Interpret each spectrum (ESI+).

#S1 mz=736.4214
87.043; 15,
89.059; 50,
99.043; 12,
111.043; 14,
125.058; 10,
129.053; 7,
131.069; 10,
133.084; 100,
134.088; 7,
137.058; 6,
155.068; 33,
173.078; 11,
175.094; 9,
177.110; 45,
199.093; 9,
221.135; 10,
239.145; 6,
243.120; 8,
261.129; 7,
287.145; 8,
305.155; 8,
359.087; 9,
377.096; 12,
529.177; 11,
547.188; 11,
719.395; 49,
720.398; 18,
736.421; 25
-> Losses from the precursor: NH3 to 719.395. By mass alone: 89.059 C4H9O2+, 87.043 C4H7O2+. Candidate ion formulas, none certain: C34H62N3O14+, score 0.09. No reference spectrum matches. RT = 3.5 min

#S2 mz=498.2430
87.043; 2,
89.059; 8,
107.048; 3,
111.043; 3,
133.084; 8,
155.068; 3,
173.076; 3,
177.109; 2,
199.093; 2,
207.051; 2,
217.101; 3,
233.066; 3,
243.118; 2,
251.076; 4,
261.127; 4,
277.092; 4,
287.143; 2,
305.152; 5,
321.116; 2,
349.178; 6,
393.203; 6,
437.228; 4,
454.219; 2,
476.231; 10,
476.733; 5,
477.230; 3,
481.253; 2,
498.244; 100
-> By mass alone: 89.059 C4H9O2+, 87.043 C4H7O2+. Formula: undetermined. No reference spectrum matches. RT = 3.6 min

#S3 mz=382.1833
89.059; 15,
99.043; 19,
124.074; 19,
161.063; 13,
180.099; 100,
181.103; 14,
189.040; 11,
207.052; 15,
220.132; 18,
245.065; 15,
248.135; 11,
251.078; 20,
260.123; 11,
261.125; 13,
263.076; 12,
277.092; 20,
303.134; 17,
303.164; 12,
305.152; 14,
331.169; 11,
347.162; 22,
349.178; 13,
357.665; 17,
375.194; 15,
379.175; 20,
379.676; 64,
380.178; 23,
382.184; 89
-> Losses from the precursor: C6H10O5 to 220.132. By mass alone: 89.059 C4H9O2+. Formula: undetermined. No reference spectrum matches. RT = 3.5 min

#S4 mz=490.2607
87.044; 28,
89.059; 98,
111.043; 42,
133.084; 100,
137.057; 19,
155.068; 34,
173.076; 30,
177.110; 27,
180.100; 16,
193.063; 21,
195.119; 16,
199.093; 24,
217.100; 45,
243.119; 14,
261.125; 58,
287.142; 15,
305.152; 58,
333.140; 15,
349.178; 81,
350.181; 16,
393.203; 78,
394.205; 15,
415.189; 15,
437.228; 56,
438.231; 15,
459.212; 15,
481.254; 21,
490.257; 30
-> By mass alone: 89.059 C4H9O2+, 87.044 C4H7O2+. Formula: undetermined. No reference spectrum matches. RT = 3.6 min

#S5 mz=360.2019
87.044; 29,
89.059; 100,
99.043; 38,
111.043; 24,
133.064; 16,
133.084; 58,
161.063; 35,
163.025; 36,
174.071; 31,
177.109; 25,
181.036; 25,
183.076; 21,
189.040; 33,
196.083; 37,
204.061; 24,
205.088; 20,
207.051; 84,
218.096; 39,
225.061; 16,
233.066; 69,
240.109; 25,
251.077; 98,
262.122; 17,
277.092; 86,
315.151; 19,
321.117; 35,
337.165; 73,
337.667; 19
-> By mass alone: 89.059 C4H9O2+, 87.044 C4H7O2+. Formula: undetermined. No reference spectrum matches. RT = 3.5 min

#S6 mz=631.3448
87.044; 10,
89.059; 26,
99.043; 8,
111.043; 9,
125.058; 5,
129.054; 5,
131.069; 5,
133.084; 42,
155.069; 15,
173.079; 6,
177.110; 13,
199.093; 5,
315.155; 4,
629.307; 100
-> By mass alone: 89.059 C4H9O2+, 87.044 C4H7O2+. Formula: undetermined. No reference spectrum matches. RT = 3.3 min

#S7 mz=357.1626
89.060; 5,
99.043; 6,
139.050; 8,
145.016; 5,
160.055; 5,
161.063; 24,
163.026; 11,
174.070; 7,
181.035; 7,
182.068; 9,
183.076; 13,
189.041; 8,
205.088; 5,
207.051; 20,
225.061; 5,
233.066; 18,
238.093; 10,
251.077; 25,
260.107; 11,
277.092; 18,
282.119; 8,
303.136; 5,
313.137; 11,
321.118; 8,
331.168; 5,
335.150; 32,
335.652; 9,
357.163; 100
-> By mass alone: 89.060 C4H9O2+. Formula: undetermined. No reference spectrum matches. RT = 3.4 min

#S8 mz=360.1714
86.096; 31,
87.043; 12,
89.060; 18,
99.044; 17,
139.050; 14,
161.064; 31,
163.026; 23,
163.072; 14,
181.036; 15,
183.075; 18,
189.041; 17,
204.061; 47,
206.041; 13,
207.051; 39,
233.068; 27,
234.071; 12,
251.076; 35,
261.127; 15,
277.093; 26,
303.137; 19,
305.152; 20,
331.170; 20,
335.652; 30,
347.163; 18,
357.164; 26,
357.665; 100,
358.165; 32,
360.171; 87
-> By mass alone: 89.060 C4H9O2+, 87.043 C4H7O2+, 86.096 C5H12N+. Formula: undetermined. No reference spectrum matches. RT = 3.4 min

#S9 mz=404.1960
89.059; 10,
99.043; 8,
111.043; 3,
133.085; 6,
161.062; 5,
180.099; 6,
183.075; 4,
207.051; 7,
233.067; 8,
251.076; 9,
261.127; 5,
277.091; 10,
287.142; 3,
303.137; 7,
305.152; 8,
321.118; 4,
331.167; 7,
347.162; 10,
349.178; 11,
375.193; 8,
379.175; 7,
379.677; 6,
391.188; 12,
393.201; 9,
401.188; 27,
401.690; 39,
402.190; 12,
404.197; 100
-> By mass alone: 89.059 C4H9O2+. Formula: undetermined. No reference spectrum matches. RT = 3.5 min

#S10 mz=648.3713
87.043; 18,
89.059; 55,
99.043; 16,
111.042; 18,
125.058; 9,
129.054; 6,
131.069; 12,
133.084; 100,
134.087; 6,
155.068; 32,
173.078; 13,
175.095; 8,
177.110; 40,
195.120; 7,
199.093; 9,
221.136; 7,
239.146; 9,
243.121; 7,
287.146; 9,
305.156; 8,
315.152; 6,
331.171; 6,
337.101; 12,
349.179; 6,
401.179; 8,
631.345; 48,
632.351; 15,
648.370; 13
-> Losses from the precursor: NH3 to 631.345. By mass alone: 89.059 C4H9O2+, 87.043 C4H7O2+. Candidate ion formulas, none certain: C30H54N3O12+, score 0.18. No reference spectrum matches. RT = 3.4 min

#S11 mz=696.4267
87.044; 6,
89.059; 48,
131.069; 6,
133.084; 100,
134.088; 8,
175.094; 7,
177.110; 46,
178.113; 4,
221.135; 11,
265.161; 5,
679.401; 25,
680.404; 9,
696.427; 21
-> Losses from the precursor: NH3 to 679.401. By mass alone: 89.059 C4H9O2+, 87.044 C4H7O2+. Formula: undetermined. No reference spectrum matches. RT = 3.5 min

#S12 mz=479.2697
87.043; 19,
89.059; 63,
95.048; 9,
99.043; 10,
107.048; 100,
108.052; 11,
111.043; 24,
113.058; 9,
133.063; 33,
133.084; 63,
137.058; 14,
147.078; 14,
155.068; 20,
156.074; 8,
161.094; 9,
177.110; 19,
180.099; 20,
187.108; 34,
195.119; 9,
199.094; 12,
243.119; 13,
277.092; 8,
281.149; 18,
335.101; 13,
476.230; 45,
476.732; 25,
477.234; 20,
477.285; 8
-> By mass alone: 89.059 C4H9O2+, 87.043 C4H7O2+. Formula: undetermined. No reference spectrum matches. RT = 3.6 min

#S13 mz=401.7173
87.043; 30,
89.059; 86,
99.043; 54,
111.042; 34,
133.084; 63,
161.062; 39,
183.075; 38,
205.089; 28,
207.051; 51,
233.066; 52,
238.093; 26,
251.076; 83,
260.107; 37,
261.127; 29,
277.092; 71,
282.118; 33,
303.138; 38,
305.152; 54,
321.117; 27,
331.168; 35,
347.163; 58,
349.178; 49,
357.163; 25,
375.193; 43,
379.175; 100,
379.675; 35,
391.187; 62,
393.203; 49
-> By mass alone: 89.059 C4H9O2+, 87.043 C4H7O2+. Formula: undetermined. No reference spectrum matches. RT = 3.5 min

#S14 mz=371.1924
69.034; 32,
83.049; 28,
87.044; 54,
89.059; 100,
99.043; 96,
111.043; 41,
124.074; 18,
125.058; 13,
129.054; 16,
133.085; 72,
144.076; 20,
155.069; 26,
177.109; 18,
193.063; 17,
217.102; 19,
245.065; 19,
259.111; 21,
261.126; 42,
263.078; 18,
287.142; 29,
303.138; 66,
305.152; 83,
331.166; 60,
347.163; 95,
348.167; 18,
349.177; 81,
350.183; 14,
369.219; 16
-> By mass alone: 144.076 C5H10N3O2+, 89.059 C4H9O2+, 87.044 C4H7O2+. Formula: undetermined. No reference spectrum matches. RT = 3.5 min

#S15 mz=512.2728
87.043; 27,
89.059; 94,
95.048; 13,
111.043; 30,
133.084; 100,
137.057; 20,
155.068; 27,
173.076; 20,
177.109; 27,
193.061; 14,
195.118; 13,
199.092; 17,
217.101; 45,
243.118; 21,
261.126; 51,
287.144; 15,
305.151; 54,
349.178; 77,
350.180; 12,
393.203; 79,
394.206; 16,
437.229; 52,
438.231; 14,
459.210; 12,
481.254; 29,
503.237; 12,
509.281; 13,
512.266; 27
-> By mass alone: 89.059 C4H9O2+, 87.043 C4H7O2+. Formula: undetermined. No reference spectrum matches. RT = 3.6 min

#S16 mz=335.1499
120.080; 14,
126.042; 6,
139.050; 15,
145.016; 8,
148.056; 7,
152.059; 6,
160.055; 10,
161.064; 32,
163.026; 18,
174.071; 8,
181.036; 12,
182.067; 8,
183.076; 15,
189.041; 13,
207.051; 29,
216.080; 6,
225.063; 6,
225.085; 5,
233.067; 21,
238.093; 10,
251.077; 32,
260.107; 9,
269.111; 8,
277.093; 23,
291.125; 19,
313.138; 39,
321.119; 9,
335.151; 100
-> Probably not a sample metabolite as such: calcium adduct ion, CaC15H25N3O3+. RT = 3.3 min

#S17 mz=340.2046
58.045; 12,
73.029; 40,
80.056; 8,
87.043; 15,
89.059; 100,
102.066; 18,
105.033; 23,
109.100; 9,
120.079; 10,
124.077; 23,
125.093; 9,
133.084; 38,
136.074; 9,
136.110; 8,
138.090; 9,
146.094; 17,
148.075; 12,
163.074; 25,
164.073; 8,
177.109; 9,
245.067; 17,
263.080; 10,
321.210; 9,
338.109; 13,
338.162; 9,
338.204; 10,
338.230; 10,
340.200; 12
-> By mass alone: 89.059 C4H9O2+, 87.043 C4H7O2+, 73.029 C3H5O2+. Formula: undetermined. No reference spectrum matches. RT = 3.5 min

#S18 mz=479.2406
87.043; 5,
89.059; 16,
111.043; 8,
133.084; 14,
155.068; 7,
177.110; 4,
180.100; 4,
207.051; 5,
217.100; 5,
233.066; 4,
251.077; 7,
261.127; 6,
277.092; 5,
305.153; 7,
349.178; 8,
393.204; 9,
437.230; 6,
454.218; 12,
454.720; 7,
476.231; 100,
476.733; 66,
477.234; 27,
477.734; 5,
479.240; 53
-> By mass alone: 89.059 C4H9O2+, 87.043 C4H7O2+. Formula: undetermined. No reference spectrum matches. RT = 3.5 min

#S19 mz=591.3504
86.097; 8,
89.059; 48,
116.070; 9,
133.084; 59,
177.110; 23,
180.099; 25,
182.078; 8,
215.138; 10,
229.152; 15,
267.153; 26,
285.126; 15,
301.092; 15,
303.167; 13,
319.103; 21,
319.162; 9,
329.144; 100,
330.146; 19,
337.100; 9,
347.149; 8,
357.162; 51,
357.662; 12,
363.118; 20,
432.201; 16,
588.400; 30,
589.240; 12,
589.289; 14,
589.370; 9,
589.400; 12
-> By mass alone: 116.070 C5H10NO2+, 89.059 C4H9O2+, 86.097 C5H12N+. Formula: undetermined. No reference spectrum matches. RT = 3.4 min

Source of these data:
Source: Homo sapiens
MS platform: impact
This injection: method: C18 reverse phase, positive ESI, Bruker Maxis Impact; clinical group: healthy; extract: methanol-water (1:1); material: feces
Study: SEED Grants - - Fecal
Tags: GNPS, SEED Grants, Metabolomics, Fecal
